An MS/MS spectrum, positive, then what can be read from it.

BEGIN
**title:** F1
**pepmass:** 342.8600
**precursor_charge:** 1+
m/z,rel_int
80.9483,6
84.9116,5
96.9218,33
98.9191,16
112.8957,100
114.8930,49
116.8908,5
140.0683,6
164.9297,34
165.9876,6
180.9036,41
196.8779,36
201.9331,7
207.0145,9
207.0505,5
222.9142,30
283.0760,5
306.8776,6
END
Likely inorganic or metal-containing ion. Estimated probability 0.65. RT 0.2 min.

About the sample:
Organism: Mus musculus
Acquired on: Q Exactive
Preparation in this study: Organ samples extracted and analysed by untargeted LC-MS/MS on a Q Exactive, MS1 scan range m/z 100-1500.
Sex: female
Material: blood
Study: ABX 3D Mouse Plates 22-28
